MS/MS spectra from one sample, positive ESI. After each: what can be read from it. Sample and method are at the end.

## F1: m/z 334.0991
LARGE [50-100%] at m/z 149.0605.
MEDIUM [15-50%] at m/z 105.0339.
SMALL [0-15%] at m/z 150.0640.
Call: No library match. No formula scored well. tR 2.0 min.

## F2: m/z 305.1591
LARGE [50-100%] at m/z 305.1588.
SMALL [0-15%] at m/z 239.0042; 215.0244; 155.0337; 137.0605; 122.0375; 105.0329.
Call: Likely Hexaethylene glycol, OCCOCCOCCOCCOCCOCCO (C12H26O7, [M+Na]+). This ion alone may not settle the call. tR 2.1 min.
Fragment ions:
305.1588 precursor
137.0605 C8H9O2+
105.0329 C7H5O+

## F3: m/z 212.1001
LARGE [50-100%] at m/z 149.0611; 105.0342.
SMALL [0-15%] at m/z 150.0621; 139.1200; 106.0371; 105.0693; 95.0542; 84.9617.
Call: Likely 2-(2-Hydroxyethoxy)ethyl benzoate, O=C(OCCOCCO)c1ccccc1 (C11H14O4, [M+H]+). Likely class: Benzene and substituted derivatives. What was isolated is the M+1 isotope of that ion. tR 2.1 min.

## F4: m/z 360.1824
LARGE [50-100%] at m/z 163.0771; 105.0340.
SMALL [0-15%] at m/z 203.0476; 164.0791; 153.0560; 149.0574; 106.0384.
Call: Tentatively Di(propylene glycol) dibenzoate, CC(COCC(C)OC(=O)c1ccccc1)OC(=O)c1ccccc1 (C20H22O5, [M+NH4]+). Likely class: Benzene and substituted derivatives. tR 2.2 min.
Structure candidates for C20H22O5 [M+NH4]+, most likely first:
Di(propylene glycol) dibenzoate, CC(COCC(C)OC(=O)c1ccccc1)OC(=O)c1ccccc1, p=63%
2-(2-benzoyloxypropoxy)propyl benzoate, CC(COC(=O)c1ccccc1)OCC(C)OC(=O)c1ccccc1, p=14%
2-(1-benzoyloxypropan-2-yloxy)propyl benzoate, CC(COC(=O)c1ccccc1)OC(C)COC(=O)c1ccccc1, p=6%
3-(3-benzoyloxypropoxy)propyl benzoate, O=C(OCCCOCCCOC(=O)c1ccccc1)c1ccccc1, p=4%
not listed, p=13%
Fragment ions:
163.0771 C10H11O2+
153.0560 C8H9O3+
105.0340 C7H5O+

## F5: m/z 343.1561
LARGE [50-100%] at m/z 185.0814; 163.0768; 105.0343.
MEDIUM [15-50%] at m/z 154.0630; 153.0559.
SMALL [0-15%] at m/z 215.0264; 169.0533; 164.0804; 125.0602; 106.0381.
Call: Likely Di(propylene glycol) dibenzoate, CC(COCC(C)OC(=O)c1ccccc1)OC(=O)c1ccccc1 or a close isomer (C20H22O5, [M+H]+). Likely class: Benzene and substituted derivatives. tR 2.3 min.
Structure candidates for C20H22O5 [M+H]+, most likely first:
Di(propylene glycol) dibenzoate, CC(COCC(C)OC(=O)c1ccccc1)OC(=O)c1ccccc1, p=39%
2-(2-benzoyloxypropoxy)propyl benzoate, CC(COC(=O)c1ccccc1)OCC(C)OC(=O)c1ccccc1, p=17%
3-(3-benzoyloxypropoxy)propyl benzoate, O=C(OCCCOCCCOC(=O)c1ccccc1)c1ccccc1, p=9%
2-(1-benzoyloxypropan-2-yloxy)propyl benzoate, CC(COC(=O)c1ccccc1)OC(C)COC(=O)c1ccccc1, p=4%
not listed, p=31%
Fragment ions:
185.0814 C9H13O4+
163.0768 C10H11O2+
153.0559 C8H9O3+
125.0602 C7H9O2+
105.0343 C7H5O+

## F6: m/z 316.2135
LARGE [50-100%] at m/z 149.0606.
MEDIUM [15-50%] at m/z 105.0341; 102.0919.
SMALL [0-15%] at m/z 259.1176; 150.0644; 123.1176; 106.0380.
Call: Ion C16H30NO5+, likely [M+H]+ of C16H29NO5; structure open. This scan alone may not settle the call. tR 2.3 min.
Structure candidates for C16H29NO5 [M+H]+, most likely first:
COC(=O)CCC(=O)OCCN1C(C)(C)CC(O)CC1(C)C, p=9%
CC1(C)CC(OC(=O)CCCC(=O)O)CC(C)(C)N1CCO (in silico), p=3%
not listed, p=88%
Fragment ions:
149.0606 C9H9O2+
123.1176 C9H15+
105.0341 C7H5O+
102.0919 C5H12NO+

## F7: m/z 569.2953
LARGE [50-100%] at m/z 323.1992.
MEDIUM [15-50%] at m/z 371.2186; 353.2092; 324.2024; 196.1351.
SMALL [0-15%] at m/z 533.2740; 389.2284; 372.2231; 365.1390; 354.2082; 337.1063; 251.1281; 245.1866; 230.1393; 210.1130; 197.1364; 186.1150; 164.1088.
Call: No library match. No formula scored well. Mass differences fit 2 H2O to 533.2740, C6H12O6 to 389.2284, C12H20O10 to 245.1866. By mass alone: 164.1088 C10H14NO+. tR 2.4 min.

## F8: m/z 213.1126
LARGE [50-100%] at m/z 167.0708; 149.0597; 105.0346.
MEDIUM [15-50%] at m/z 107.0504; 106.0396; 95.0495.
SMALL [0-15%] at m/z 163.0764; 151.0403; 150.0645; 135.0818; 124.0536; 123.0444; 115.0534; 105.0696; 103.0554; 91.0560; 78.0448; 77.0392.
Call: Ion C11H17O4+, likely [M+H]+ of C11H16O4; structure open. tR 2.5 min.
Structure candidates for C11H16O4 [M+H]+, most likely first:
4-(3-hydroxypropyl)-2,6-dimethoxyphenol, COc1cc(CCCO)cc(OC)c1O, p=11%
2-[2-hydroxyethoxy(phenyl)methoxy]ethanol, OCCOC(OCCO)c1ccccc1, p=4%
not listed, p=85%
Fragment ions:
167.0708 C9H11O3+ (loss of C2H6O)
163.0764 C10H11O2+ (loss of CH6O2)
151.0403 C8H7O3+ (loss of C3H10O)
149.0597 C9H9O2+ (loss of C2H8O2)
135.0818 C9H11O+ (loss of C2H6O3)
123.0444 C7H7O2+ (loss of C4H10O2)
107.0504 C7H7O+
105.0696 C8H9+
105.0346 C7H5O+
103.0554 C8H7+
95.0495 C6H7O+
77.0392 C6H5+

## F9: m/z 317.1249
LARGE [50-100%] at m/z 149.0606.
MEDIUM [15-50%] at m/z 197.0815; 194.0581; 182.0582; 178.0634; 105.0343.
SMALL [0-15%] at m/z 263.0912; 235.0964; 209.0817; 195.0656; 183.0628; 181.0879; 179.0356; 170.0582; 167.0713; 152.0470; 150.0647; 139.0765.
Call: Ion C14H21O8+, likely [M+H]+ of C14H20O8; structure open. This scan alone may not settle the call. tR 2.5 min.
Fragment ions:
263.0912 C14H15O5+ (loss of 3 H2O)
235.0964 C13H15O4+ (loss of CH6O4)
209.0817 C11H13O4+
197.0815 C10H13O4+
195.0656 C10H11O4+
181.0879 C10H13O3+
167.0713 C9H11O3+
149.0606 C9H9O2+
139.0765 C8H11O2+
105.0343 C7H5O+

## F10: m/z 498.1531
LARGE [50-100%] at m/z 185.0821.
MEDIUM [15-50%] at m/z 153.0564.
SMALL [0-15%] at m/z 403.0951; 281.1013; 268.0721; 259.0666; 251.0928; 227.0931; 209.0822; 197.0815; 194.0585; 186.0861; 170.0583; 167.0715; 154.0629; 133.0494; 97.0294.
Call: Ion formula probably C19H29N3NaO9S+. This ion alone may not settle the call. tR 2.5 min.
Fragment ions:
227.0931 C11H15O5+
209.0822 C11H13O4+
197.0815 C10H13O4+
194.0585 C11H9NNaO+
185.0821 C9H13O4+
170.0583 C9H9NNaO+
153.0564 C8H9O3+
133.0494 C5H9O4+

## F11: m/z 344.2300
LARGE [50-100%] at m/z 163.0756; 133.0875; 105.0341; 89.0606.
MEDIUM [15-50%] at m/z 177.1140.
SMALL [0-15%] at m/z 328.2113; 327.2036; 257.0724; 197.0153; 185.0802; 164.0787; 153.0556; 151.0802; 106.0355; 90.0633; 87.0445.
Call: Likely heptaethylene glycol, OCCOCCOCCOCCOCCOCCOCCO (C14H30O8, [M+NH4]+). Likely class: Organooxygen compounds. tR 2.6 min.
Structure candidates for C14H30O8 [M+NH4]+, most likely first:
heptaethylene glycol, OCCOCCOCCOCCOCCOCCOCCO, p=88%
not listed, p=12%
Fragment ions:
327.2036 C14H31O8+ (loss of NH3)
185.0802 C9H13O4+
177.1140 C8H17O4+ from *CCOCCOCCOCCO
163.0756 C10H11O2+
133.0875 C6H13O3+ from *CCOCCOCCO
105.0341 C7H5O+
89.0606 C4H9O2+ from *CCOCCO

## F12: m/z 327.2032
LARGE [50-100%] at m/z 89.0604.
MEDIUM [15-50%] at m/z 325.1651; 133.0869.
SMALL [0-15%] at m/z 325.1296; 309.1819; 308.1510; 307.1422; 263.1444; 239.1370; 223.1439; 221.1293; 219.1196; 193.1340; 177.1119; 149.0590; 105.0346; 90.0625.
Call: Ion C15H27N4O4+, likely [M+H]+ of C15H26N4O4; structure open. This scan alone may not settle the call. tR 2.6 min.
Structure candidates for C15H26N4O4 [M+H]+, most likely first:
CC=C(N)C(=O)N1CCCC1C(=O)NC(CCCCN)C(=O)O (in silico), p=10%
not listed, p=90%
Fragment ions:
223.1439 C12H19N2O2+
221.1293 C12H17N2O2+
193.1340 C11H17N2O+
105.0346 C7H5O+

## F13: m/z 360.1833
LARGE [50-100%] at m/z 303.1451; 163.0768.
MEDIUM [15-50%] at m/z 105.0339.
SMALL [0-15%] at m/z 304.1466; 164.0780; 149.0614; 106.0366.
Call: Ion formula probably C20H26NO5+. tR 2.7 min.

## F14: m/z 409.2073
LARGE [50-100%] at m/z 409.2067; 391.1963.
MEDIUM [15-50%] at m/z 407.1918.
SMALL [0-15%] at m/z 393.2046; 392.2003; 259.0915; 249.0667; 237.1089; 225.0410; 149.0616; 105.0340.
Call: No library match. Formula candidates: C23H26FN4O2+ (score 0.58, explains 94%). Top candidate: [M+H]+ of C23H25FN4O2. Assuming C23H26FN4O2+: assigned ions: 391.1963 C23H24FN4O+, 237.1089 C17H14F+, 149.0616 C9H9O2+. Mass differences fit H2O to 391.1963. tR 2.7 min.

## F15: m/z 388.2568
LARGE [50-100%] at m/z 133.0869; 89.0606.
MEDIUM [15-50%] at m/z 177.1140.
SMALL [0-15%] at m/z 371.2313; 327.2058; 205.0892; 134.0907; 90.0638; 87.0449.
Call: Likely Octaethylene glycol, OCCOCCOCCOCCOCCOCCOCCOCCO (C16H34O9, [M+NH4]+). Likely class: Organooxygen compounds. tR 2.8 min.
Structure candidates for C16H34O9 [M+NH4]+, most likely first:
Octaethylene glycol, OCCOCCOCCOCCOCCOCCOCCOCCO, p=88%
not listed, p=12%
Fragment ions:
371.2313 C16H35O9+ (loss of NH3)
177.1140 C8H17O4+ from *CCOCCOCCOCCO
133.0869 C6H13O3+ from *CCOCCOCCO
89.0606 C4H9O2+ from *CCOCCO
87.0449 C4H7O2+

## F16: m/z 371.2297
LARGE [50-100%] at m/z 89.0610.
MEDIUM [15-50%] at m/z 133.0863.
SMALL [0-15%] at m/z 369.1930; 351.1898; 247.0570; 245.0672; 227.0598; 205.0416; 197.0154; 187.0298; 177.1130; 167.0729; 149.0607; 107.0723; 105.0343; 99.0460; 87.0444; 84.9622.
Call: [M+H]+ of C16H34O9; a weak lead is Octaethylene glycol, OCCOCCOCCOCCOCCOCCOCCOCCO or something close to it. This ion alone may not settle the call. tR 2.8 min.
Fragment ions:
177.1130 C8H17O4+
149.0607 C9H9O2+
133.0863 C6H13O3+
105.0343 C7H5O+
89.0610 C4H9O2+

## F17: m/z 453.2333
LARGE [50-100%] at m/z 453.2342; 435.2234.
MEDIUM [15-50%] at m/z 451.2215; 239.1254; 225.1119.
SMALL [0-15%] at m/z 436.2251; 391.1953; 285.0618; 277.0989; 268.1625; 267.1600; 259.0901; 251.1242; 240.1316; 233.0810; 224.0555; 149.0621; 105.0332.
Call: Ion C19H34N4NaO7+, likely [M+Na]+ of C19H34N4O7; structure open. This ion alone may not settle the call. tR 2.9 min.
Fragment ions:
453.2342 precursor
435.2234 C19H32N4NaO6+ (loss of H2O)
391.1953 C17H28N4NaO5+ (loss of C2H6O2)
259.0901 C8H16N2NaO6+
251.1242 C9H19N2O6+
105.0332 C7H5O+

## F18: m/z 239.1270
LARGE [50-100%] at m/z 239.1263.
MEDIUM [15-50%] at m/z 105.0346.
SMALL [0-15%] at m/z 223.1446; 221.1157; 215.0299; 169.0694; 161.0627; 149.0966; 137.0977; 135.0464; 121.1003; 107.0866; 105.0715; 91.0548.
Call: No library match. Formula candidates: C11H20NaO4+ (score 0.20, explains 65%). Mass differences fit H2O to 221.1157. By mass alone: 107.0866 C8H11+, 91.0548 C7H7+. tR 2.9 min.

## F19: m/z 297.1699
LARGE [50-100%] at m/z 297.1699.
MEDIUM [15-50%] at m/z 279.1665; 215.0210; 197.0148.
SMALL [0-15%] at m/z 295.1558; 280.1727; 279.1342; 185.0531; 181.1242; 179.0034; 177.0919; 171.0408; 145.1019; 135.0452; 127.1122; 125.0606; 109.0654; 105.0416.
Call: Ion formula probably C16H25O5+. This spectrum alone may not be enough to confirm it. tR 2.9 min.

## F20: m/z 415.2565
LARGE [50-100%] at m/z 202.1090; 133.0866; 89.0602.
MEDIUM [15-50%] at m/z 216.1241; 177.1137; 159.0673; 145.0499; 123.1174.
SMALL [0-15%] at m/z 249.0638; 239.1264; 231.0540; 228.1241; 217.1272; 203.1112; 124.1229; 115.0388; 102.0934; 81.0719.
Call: Ion formula probably C18H39O10+. tR 3.0 min.
Fragment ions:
177.1137 C8H17O4+
145.0499 C6H9O4+
133.0866 C6H13O3+
123.1174 C9H15+
115.0388 C5H7O3+
89.0602 C4H9O2+

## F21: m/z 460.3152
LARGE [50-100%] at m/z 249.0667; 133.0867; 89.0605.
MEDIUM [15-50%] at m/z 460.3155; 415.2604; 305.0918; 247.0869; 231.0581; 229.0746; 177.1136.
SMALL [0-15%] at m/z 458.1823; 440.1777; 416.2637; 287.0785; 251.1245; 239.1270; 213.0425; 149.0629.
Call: Ion formula probably C20H46NO10+. Likely class: Organooxygen compounds. tR 3.0 min.
Fragment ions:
460.3155 precursor
239.1270 C13H19O4+
177.1136 C8H17O4+
133.0867 C6H13O3+
89.0605 C4H9O2+

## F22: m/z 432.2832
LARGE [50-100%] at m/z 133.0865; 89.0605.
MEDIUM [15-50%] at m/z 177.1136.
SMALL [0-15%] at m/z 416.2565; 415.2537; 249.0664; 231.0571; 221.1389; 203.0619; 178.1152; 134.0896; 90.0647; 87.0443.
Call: Likely Nonaethylene glycol, OCCOCCOCCOCCOCCOCCOCCOCCOCCO (C18H38O10, [M+NH4]+). Likely class: Organooxygen compounds. tR 3.0 min.
Structure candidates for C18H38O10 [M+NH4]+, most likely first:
Nonaethylene glycol, OCCOCCOCCOCCOCCOCCOCCOCCOCCO, p=85%
not listed, p=15%
Fragment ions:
415.2537 C18H39O10+ (loss of NH3)
221.1389 C10H21O5+ from *CCOCCOCCOCCOCCO
177.1136 C8H17O4+ from *CCOCCOCCOCCO
133.0865 C6H13O3+ from *CCOCCOCCO
89.0605 C4H9O2+ from *CCOCCO

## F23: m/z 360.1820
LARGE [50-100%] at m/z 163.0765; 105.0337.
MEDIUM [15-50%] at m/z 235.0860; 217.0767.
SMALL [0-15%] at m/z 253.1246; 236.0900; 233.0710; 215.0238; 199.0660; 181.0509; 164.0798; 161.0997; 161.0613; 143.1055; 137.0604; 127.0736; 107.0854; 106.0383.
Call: Ion formula probably C20H26NO5+. Likely class: Benzene and substituted derivatives. tR 3.1 min.
Fragment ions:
181.0509 C9H9O4+
163.0765 C10H11O2+
161.0613 C10H9O2+
137.0604 C8H9O2+
105.0337 C7H5O+

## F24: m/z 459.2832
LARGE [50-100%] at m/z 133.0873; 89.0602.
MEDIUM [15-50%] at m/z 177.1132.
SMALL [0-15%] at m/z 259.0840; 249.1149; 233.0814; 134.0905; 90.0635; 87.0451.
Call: Likely decaethylene glycol, OCCOCCOCCOCCOCCOCCOCCOCCOCCOCCO (C20H42O11, [M+H]+). Likely class: Organooxygen compounds. tR 3.1 min.
Structure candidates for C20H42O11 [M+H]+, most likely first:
decaethylene glycol, OCCOCCOCCOCCOCCOCCOCCOCCOCCOCCO, p=89%
not listed, p=11%
Fragment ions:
249.1149 C14H17O4+
233.0814 C13H13O4+
177.1132 C8H17O4+ from *CCOCCOCCOCCO
133.0873 C6H13O3+ from *CCOCCOCCO
89.0602 C4H9O2+ from *CCOCCO
87.0451 C4H7O2+

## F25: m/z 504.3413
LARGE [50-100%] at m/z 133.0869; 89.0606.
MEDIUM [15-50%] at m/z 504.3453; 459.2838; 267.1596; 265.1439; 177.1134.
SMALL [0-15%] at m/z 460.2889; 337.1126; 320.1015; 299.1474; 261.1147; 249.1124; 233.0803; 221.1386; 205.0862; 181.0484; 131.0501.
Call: Ion formula probably C22H50NO11+. tR 3.1 min.
Structure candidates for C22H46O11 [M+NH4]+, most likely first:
CCOCCOCCOCCOCCOCCOCCOCCOCCOCCOCCO, p=30%
not listed, p=70%
Fragment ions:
504.3453 precursor
459.2838 C20H43O11+ (loss of C2H7N)
267.1596 C15H23O4+
265.1439 C15H21O4+
261.1147 C15H17O4+
249.1124 C14H17O4+
233.0803 C13H13O4+
221.1386 C10H21O5+
205.0862 C12H13O3+
177.1134 C8H17O4+
133.0869 C6H13O3+
131.0501 C9H7O+
89.0606 C4H9O2+

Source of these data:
Source: Homo sapiens
Instrument: maXis
Preparation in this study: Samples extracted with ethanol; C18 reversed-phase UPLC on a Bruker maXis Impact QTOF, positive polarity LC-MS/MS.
Material: feces
Method: C18 RP-UPLC maXis Impact positive mode
Clinical group: healthy late preterm infant
